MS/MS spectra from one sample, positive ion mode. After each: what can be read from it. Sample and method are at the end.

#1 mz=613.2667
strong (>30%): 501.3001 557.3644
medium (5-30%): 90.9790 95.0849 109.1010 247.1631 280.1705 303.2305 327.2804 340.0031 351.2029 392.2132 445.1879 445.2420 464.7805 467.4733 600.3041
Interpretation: By mass alone: 109.1010 C8H13+, 95.0849 C7H11+. Elutes at 2143 s.

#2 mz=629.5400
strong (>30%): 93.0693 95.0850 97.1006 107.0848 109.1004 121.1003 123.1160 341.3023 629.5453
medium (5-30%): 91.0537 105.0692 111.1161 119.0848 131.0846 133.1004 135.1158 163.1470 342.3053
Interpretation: Ranked ion formulas (unconfirmed): C36H73N2O6+ 0.22. By mass alone: 163.1470 C12H19+, 135.1158 C10H15+, 133.1004 C10H13+, 131.0846 C10H11+, 123.1160 C9H15+, 121.1003 C9H13+, 119.0848 C9H11+, 111.1161 C8H15+, 109.1004 C8H13+, 107.0848 C8H11+, 105.0692 C8H9+, 97.1006 C7H13+, 95.0850 C7H11+, 93.0693 C7H9+, 91.0537 C7H7+. Commonly read as 91.0537 (benzyl or tropylium), though other structures fit. Elutes at 1773 s.

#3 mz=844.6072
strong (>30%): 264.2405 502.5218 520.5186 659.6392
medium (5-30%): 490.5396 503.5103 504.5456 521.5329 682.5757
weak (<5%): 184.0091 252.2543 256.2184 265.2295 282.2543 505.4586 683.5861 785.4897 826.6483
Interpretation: Composition C46H86NO12+; not identified further. A better scan would help confirm this. Elutes at 2207 s.

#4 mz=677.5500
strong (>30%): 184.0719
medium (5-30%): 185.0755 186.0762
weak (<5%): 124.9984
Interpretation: Tentatively the lipid SM 32:0;O2 (C37H77N2O6P, [M+H]+). A better scan would help confirm this. (p = 0.60). Elutes at 1931 s.
Annotated peaks: 184.0719 C5H15NO4P+

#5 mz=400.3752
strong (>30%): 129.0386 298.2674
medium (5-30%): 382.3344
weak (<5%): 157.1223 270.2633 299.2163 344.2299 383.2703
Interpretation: Best ion formula, uncertain: C24H50NO3+. A better scan would help confirm this. Some main peaks are unassigned, so the spectrum may be mixed. Elutes at 1743 s.

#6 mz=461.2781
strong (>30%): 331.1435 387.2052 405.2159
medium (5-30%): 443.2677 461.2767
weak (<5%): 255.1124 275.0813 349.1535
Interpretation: Ranked ion formulas (unconfirmed): C27H42O4P+ 0.55; C29H37N2O3+ 0.30. The first would be C27H41O4P as [M+H]+. If C27H42O4P+: fragments: 443.2677 C27H40O3P+, 405.2159 C23H34O4P+, 387.2052 C23H32O3P+, 331.1435 C19H24O3P+, 275.0813 C15H16O3P+. Losses from the precursor: H2O to 443.2677, C4H8 to 405.2159. Elutes at 1542 s.

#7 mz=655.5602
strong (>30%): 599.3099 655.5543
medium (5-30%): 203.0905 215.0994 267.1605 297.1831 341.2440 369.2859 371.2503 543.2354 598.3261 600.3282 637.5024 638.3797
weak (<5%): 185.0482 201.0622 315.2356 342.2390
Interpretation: Composition C43H75O4+; not identified further. A better scan would help confirm this. Some main peaks are unassigned, so the spectrum may be mixed. Elutes at 1807 s.

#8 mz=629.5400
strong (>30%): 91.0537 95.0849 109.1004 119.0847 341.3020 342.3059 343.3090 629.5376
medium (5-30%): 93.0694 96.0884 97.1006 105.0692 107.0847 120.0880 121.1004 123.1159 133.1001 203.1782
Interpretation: By mass alone: 133.1001 C10H13+, 123.1159 C9H15+, 121.1004 C9H13+, 119.0847 C9H11+, 109.1004 C8H13+, 107.0847 C8H11+, 105.0692 C8H9+, 97.1006 C7H13+, 95.0849 C7H11+, 93.0694 C7H9+, 91.0537 C7H7+. Commonly read as 91.0537 (benzyl or tropylium), though other structures fit. Elutes at 1579 s.

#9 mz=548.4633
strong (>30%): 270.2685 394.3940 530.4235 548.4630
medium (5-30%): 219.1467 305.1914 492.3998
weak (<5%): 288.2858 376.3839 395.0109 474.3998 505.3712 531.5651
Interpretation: Best ion formula, uncertain: C34H62NO4+. A better scan would help confirm this. Some main peaks are unassigned, so the spectrum may be mixed. Elutes at 1863 s.

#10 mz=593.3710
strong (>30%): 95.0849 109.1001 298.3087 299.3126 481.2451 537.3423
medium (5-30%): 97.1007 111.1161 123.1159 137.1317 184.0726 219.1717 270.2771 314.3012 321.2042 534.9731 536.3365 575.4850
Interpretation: By mass alone: 137.1317 C10H17+, 123.1159 C9H15+, 111.1161 C8H15+, 109.1001 C8H13+, 97.1007 C7H13+, 95.0849 C7H11+. Elutes at 1757 s.

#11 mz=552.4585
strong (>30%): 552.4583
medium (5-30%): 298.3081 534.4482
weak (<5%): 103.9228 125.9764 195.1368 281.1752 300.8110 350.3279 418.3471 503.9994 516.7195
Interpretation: Best ion formula, uncertain: C33H62NO5+. A better scan would help confirm this. (p = 0.74). Elutes at 1737 s.
Annotated peaks: 552.4583 C33H62NO5+ (precursor) | 534.4482 C33H60NO4+ loss of H2O | 298.3081 C19H40NO+ | 195.1368 C12H19O2+

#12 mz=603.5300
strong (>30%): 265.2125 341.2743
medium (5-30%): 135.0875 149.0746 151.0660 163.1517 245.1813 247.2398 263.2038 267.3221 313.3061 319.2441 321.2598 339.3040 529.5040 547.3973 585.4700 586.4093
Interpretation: Composition C39H71O4+; not identified further. A better scan would help confirm this. Elutes at 2077 s.

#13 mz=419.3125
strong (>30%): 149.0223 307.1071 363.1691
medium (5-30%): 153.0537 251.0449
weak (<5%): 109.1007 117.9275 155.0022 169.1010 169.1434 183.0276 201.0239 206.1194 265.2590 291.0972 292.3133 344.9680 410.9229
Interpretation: Likely formula C26H42O4 ([M+H]+, ion C26H43O4+). Elutes at 1836 s.

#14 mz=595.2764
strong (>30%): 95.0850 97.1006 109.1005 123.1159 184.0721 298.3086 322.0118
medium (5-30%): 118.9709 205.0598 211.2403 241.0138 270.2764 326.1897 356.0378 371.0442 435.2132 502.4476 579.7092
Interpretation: By mass alone: 123.1159 C9H15+, 109.1005 C8H13+, 97.1006 C7H13+, 95.0850 C7H11+. Elutes at 1663 s.

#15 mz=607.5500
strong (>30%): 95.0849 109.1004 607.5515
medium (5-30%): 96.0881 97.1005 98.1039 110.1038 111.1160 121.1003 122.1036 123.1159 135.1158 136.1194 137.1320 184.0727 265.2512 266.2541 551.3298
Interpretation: By mass alone: 137.1320 C10H17+, 135.1158 C10H15+, 123.1159 C9H15+, 121.1003 C9H13+, 111.1160 C8H15+, 109.1004 C8H13+, 97.1005 C7H13+, 95.0849 C7H11+. Elutes at 1816 s.

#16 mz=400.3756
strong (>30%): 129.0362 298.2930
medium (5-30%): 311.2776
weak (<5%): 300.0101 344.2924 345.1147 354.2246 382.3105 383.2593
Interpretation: Best ion formula, uncertain: C24H50NO3+. A better scan would help confirm this. Some main peaks are unassigned, so the spectrum may be mixed. Elutes at 1808 s.

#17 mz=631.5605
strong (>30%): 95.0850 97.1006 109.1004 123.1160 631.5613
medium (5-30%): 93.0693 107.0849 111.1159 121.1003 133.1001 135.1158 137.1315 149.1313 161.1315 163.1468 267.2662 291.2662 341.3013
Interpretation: Likely formula C41H76O5 ([M+H-H2O]+, ion C41H75O4+). (p = 0.89). Elutes at 1766 s.
Annotated peaks: 631.5613 C41H75O4+ (precursor) | 341.3013 C21H41O3+ | 291.2662 C20H35O+ | 267.2662 C18H35O+ | 163.1468 C12H19+ | 161.1315 C12H17+ | 149.1313 C11H17+ | 137.1315 C10H17+ | 135.1158 C10H15+ | 133.1001 C10H13+ | 123.1160 C9H15+ | 121.1003 C9H13+ | 111.1159 C8H15+ | 109.1004 C8H13+ | 107.0849 C8H11+ | 97.1006 C7H13+ | 95.0850 C7H11+ | 93.0693 C7H9+

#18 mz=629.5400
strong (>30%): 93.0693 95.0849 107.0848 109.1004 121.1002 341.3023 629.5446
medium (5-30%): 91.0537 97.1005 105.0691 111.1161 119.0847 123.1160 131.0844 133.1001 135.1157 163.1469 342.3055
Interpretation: Ranked ion formulas (unconfirmed): C36H73N2O6+ 0.22. By mass alone: 163.1469 C12H19+, 135.1157 C10H15+, 133.1001 C10H13+, 131.0844 C10H11+, 123.1160 C9H15+, 121.1002 C9H13+, 119.0847 C9H11+, 111.1161 C8H15+, 109.1004 C8H13+, 107.0848 C8H11+, 105.0691 C8H9+, 97.1005 C7H13+, 95.0849 C7H11+, 93.0693 C7H9+, 91.0537 C7H7+. Commonly read as 91.0537 (benzyl or tropylium), though other structures fit. Elutes at 1895 s.

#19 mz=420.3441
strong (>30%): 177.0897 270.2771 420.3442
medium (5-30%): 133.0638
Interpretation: Best ion formula, uncertain: C26H46NO3+. (p = 0.79). Elutes at 1576 s.
Annotated peaks: 420.3442 C26H46NO3+ (precursor) | 270.2771 C17H36NO+ loss of C9H10O2 | 177.0897 C11H13O2+ | 133.0638 C9H9O+

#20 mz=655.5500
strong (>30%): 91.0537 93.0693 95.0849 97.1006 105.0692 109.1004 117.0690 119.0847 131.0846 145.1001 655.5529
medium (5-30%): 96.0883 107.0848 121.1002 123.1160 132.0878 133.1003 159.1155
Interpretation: By mass alone: 159.1155 C12H15+, 145.1001 C11H13+, 133.1003 C10H13+, 131.0846 C10H11+, 123.1160 C9H15+, 121.1002 C9H13+, 119.0847 C9H11+, 117.0690 C9H9+, 109.1004 C8H13+, 107.0848 C8H11+, 105.0692 C8H9+, 97.1006 C7H13+, 95.0849 C7H11+, 93.0693 C7H9+, 91.0537 C7H7+. Commonly read as 91.0537 (benzyl or tropylium), though other structures fit. Elutes at 1599 s.

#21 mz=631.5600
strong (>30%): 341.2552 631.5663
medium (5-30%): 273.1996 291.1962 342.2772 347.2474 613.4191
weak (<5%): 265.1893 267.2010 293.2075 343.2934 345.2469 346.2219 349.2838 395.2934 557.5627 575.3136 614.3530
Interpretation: Composition C41H75O4+; not identified further. A better scan would help confirm this. Some main peaks are unassigned, so the spectrum may be mixed. Elutes at 1831 s.

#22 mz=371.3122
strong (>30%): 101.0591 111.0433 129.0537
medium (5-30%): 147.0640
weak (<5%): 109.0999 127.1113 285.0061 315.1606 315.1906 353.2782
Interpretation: [M+H]+ of C22H42O4; best candidate, uncertain: Di(2-ethylhexyl) adipate, CCCCC(CC)COC(=O)CCCCC(=O)OCC(CC)CCCC. A better scan would help confirm this. (p = 0.53). Elutes at 1583 s.
Annotated peaks: 147.0640 C6H11O4+ | 129.0537 C6H9O3+ | 111.0433 C6H7O2+ | 101.0591 C5H9O2+
Ranked candidates for C22H42O4 [M+H]+: Di(2-ethylhexyl) adipate, CCCCC(CC)COC(=O)CCCCC(=O)OCC(CC)CCCC (53%) | Dioctyl adipate, CCCCCCCCOC(=O)CCCCC(=O)OCCCCCCCC (8%) | something else (39%)

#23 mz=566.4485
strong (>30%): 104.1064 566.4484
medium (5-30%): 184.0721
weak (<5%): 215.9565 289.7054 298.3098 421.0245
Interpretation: Likely the lipid LPC O-22:0 (C30H64NO6P, [M+H]+). (p = 0.80). Elutes at 1879 s.
Annotated peaks: 566.4484 C30H65NO6P+ (precursor) | 298.3098 C19H40NO+ | 184.0721 C5H15NO4P+ | 104.1064 C5H14NO+

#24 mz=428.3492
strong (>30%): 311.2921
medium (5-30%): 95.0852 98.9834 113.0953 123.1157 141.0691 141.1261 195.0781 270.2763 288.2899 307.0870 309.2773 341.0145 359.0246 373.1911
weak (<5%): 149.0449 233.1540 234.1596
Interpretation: Best ion formula, uncertain: C28H46NO2+. A better scan would help confirm this. (p = 0.79). Elutes at 1800 s.
Annotated peaks: 311.2921 C20H39O2+ loss of C8H7N | 309.2773 C20H37O2+ loss of C8H9N | 270.2763 C17H36NO+ loss of C11H10O | 195.0781 C14H11O+ | 141.1261 C9H17O+ | 141.0691 C11H9+ | 123.1157 C9H15+ | 113.0953 C7H13O+ | 95.0852 C7H11+

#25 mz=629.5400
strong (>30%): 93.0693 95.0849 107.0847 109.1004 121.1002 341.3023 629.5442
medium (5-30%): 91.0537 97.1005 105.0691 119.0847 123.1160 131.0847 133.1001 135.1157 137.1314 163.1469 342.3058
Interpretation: Ranked ion formulas (unconfirmed): C36H73N2O6+ 0.25. By mass alone: 163.1469 C12H19+, 137.1314 C10H17+, 135.1157 C10H15+, 133.1001 C10H13+, 131.0847 C10H11+, 123.1160 C9H15+, 121.1002 C9H13+, 119.0847 C9H11+, 109.1004 C8H13+, 107.0847 C8H11+, 105.0691 C8H9+, 97.1005 C7H13+, 95.0849 C7H11+, 93.0693 C7H9+, 91.0537 C7H7+. Commonly read as 91.0537 (benzyl or tropylium), though other structures fit. Elutes at 2022 s.

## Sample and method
Source: Homo sapiens
Acquired on: LTQ Orbitrap Velos
Preparation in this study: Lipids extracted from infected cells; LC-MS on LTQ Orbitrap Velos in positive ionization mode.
Treatment: icSARS-CoV infection
Method: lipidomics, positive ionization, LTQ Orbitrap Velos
Dose: MOI 5
Material: cells
Strain: 2B4
Time: 0 h post-infection
Project: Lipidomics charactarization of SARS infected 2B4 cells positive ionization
